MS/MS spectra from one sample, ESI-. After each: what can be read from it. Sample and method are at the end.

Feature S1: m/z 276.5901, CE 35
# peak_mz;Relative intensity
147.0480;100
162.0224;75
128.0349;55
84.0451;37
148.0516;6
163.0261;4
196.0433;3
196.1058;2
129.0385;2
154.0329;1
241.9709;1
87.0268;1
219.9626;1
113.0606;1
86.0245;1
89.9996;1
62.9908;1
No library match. Formula: undetermined. It comes off at 6.6 min.

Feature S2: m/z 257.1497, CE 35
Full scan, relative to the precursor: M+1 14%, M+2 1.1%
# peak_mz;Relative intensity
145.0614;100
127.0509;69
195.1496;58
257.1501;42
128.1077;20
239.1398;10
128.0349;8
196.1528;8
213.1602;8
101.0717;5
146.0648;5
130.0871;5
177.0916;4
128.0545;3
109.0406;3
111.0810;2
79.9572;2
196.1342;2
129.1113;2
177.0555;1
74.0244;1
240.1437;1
[M-H]- of C12H22N2O4, probably Gln-C7:0, CCCCCCC(=O)NC(CCC(N)=O)C(=O)O. Likely class: Carboxylic acids and derivatives. Confidence 0.75. It comes off at 6.6 min.
Possible structures for C12H22N2O4 [M-H]- (probability): Gln-C7:0, CCCCCCC(=O)NC(CCC(N)=O)C(=O)O 0.75 | 4-methylhexanoylglutamine, CCC(C)CCC(=O)NC(CCC(N)=O)C(=O)O 0.05 | something else 0.20
Peak formulas, by exact mass: 101.0717 C4H9N2O- | 127.0509 C5H7N2O2- | 128.0349 C5H6NO3- | 128.1077 C7H14NO- | 130.0871 C6H12NO2- | 145.0614 C5H9N2O3- | 177.0916 C11H13O2- | 195.1496 C11H19N2O- | 213.1602 C11H21N2O2- | 239.1398 C12H19N2O3- | 257.1501 precursor

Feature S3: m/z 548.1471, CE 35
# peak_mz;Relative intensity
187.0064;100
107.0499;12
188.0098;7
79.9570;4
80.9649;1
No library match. Formula candidates: C28H26N3O7S- 0.27. By mass alone: 107.0499 C7H7O-. It comes off at 6.2 min.

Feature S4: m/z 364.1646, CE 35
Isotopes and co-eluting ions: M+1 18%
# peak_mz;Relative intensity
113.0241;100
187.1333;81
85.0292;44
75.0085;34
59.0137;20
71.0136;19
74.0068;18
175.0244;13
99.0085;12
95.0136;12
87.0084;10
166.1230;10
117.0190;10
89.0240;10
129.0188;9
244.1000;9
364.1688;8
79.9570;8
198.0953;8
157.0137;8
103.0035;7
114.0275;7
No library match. Formula candidates: C12H32NO7P2- 0.66. Assuming C12H32NO7P2-: main product ions: 187.1333 C10H19O3-, 166.1230 C10H16NO-, 129.0188 C5H5O4-, 117.0190 C4H5O4-, 113.0241 C5H5O3-, 103.0035 C3H3O4-, 99.0085 C4H3O3-, 95.0136 C5H3O2-, 89.0240 C3H5O3-, 87.0084 C3H3O3-, 85.0292 C4H5O2-, 75.0085 C2H3O3-, 71.0136 C3H3O2-, 59.0137 C2H3O2-. It comes off at 6.6 min.

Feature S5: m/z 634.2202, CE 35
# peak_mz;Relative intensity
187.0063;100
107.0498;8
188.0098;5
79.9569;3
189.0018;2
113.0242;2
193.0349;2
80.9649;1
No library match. Formula candidates: C33H36N3O8S- 0.34. By mass alone: 107.0498 C7H7O-. It comes off at 6.2 min.

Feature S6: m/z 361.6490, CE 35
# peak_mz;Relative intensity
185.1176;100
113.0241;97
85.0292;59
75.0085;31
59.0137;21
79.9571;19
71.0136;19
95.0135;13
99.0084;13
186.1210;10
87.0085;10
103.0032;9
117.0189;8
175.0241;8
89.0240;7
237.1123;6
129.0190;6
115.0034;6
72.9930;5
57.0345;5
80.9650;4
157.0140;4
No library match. Formula: undetermined. By mass alone: 129.0190 C5H5O4-, 117.0189 C4H5O4-, 115.0034 C4H3O4-, 113.0241 C5H5O3-, 103.0032 C3H3O4-, 99.0084 C4H3O3-, 95.0135 C5H3O2-, 89.0240 C3H5O3-, 87.0085 C3H3O3-, 85.0292 C4H5O2-, 75.0085 C2H3O3-, 72.9930 C2HO3-, 71.0136 C3H3O2-, 59.0137 C2H3O2-. Often a marker: 113.0241 (hexuronic acid or hexose fragment); isomers are possible. It comes off at 6.5 min.

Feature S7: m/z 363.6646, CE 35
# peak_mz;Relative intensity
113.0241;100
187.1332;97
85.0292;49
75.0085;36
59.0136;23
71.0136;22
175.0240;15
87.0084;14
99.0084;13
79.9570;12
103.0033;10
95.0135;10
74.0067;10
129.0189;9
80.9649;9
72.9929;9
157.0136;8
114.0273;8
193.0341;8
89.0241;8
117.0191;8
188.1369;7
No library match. Formula: undetermined. By mass alone: 157.0136 C6H5O5-, 129.0189 C5H5O4-, 117.0191 C4H5O4-, 113.0241 C5H5O3-, 103.0033 C3H3O4-, 99.0084 C4H3O3-, 95.0135 C5H3O2-, 89.0241 C3H5O3-, 87.0084 C3H3O3-, 85.0292 C4H5O2-, 75.0085 C2H3O3-, 72.9929 C2HO3-, 71.0136 C3H3O2-, 59.0136 C2H3O2-. Often a marker: 113.0241 (hexuronic acid or hexose fragment); isomers are possible. It comes off at 6.6 min.

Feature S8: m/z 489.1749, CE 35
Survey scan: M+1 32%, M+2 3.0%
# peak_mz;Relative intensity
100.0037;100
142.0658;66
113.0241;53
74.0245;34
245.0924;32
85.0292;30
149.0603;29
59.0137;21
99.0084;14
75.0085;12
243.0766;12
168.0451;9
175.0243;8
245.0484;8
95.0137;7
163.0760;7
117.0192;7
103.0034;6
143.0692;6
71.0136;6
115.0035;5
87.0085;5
C25H29O10-; most likely C25H30O10 as [M-H]-. No structure assigned. Much of the strong signal is not assigned to this ion. It comes off at 6.7 min.

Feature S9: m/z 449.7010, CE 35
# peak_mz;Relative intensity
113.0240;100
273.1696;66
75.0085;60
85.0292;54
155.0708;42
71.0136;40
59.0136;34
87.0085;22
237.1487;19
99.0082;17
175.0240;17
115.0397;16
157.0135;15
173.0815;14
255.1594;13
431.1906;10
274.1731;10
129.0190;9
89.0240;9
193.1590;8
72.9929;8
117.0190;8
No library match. Formula: undetermined. By mass alone: 173.0815 C8H13O4-, 157.0135 C6H5O5-, 155.0708 C8H11O3-, 129.0190 C5H5O4-, 117.0190 C4H5O4-, 115.0397 C5H7O3-, 113.0240 C5H5O3-, 99.0082 C4H3O3-, 89.0240 C3H5O3-, 87.0085 C3H3O3-, 85.0292 C4H5O2-, 75.0085 C2H3O3-, 72.9929 C2HO3-, 71.0136 C3H3O2-, 59.0136 C2H3O2-. Often a marker: 113.0240 (hexuronic acid or hexose fragment); isomers are possible. It comes off at 6.5 min.

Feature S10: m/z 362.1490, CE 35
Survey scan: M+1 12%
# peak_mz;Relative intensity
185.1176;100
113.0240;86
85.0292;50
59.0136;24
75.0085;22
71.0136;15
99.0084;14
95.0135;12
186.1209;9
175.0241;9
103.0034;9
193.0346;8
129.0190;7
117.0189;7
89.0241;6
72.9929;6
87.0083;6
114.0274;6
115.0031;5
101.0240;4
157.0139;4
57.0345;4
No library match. Formula candidates: C12H30NO7P2- 0.89. Assuming C12H30NO7P2-: peaks explained: 185.1176 C10H17O3-, 129.0190 C5H5O4-, 117.0189 C4H5O4-, 115.0031 C4H3O4-, 113.0240 C5H5O3-, 103.0034 C3H3O4-, 101.0240 C4H5O3-, 99.0084 C4H3O3-, 95.0135 C5H3O2-, 89.0241 C3H5O3-, 87.0083 C3H3O3-, 85.0292 C4H5O2-, 75.0085 C2H3O3-, 72.9929 C2HO3-, 71.0136 C3H3O2-, 59.0136 C2H3O2-. It comes off at 6.4 min.

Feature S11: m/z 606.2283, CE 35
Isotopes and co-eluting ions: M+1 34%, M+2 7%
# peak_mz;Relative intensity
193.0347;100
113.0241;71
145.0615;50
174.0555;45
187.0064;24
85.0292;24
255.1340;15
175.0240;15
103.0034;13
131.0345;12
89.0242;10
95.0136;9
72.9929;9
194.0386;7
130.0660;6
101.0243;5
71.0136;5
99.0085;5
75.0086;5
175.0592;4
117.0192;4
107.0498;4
Best ion formula, uncertain: C28H36N3O12-. Confidence 0.59. It comes off at 6.3 min.
Peak formulas, by exact mass: 71.0136 C3H3O2- | 72.9929 C2HO3- | 75.0086 C2H3O3- | 85.0292 C4H5O2- | 89.0242 C3H5O3- | 95.0136 C5H3O2- | 99.0085 C4H3O3- | 101.0243 C4H5O3- | 103.0034 C3H3O4- | 113.0241 C5H5O3- | 130.0660 C9H8N- | 131.0345 C5H7O4- | 145.0615 C5H9N2O3- | 174.0555 C10H8NO2- | 175.0240 C6H7O6- | 193.0347 C6H9O7- | 255.1340 C12H19N2O4-

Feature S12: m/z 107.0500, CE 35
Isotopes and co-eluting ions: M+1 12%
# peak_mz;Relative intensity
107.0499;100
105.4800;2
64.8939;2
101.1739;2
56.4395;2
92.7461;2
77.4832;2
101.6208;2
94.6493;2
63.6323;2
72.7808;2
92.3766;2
Ion formula C7H7O-; adduct and structure open. Possibly formed in the source. It comes off at 6.2 min.

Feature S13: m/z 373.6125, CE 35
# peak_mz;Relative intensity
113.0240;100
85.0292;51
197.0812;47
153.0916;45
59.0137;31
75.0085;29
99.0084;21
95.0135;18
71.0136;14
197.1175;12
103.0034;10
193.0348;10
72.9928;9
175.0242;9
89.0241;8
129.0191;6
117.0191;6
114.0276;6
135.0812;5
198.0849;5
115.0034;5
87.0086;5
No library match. Formula: undetermined. By mass alone: 153.0916 C9H13O2-, 129.0191 C5H5O4-, 117.0191 C4H5O4-, 113.0240 C5H5O3-, 103.0034 C3H3O4-, 99.0084 C4H3O3-, 95.0135 C5H3O2-, 89.0241 C3H5O3-, 85.0292 C4H5O2-, 75.0085 C2H3O3-, 72.9928 C2HO3-, 71.0136 C3H3O2-, 59.0137 C2H3O2-. Often a marker: 113.0240 (hexuronic acid or hexose fragment); isomers are possible. It comes off at 6.3 min.

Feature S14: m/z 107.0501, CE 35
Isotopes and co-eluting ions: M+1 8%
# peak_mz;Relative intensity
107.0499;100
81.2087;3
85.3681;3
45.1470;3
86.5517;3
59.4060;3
Ion formula C7H7O-; adduct and structure open. Possibly formed in the source. It comes off at 6.2 min.

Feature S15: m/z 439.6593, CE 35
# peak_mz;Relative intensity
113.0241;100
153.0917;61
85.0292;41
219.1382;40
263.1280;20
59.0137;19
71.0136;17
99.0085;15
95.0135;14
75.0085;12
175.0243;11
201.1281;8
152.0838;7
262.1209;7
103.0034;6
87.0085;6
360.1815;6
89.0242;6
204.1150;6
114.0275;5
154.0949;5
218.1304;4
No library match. Formula: undetermined. By mass alone: 153.0917 C9H13O2-, 113.0241 C5H5O3-, 103.0034 C3H3O4-, 99.0085 C4H3O3-, 95.0135 C5H3O2-, 89.0242 C3H5O3-, 87.0085 C3H3O3-, 85.0292 C4H5O2-, 75.0085 C2H3O3-, 71.0136 C3H3O2-, 59.0137 C2H3O2-. Often a marker: 113.0241 (hexuronic acid or hexose fragment); isomers are possible. It comes off at 6.6 min.

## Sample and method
MS platform: Thermo Orbitrap Exploris 480
Run type: pooled QC
This injection: sample source: Solvent Mixture; chromatography: Reversed phase; ACQUITY UPLC HSS C18 (100 x 2.1mm,1.8um)
Data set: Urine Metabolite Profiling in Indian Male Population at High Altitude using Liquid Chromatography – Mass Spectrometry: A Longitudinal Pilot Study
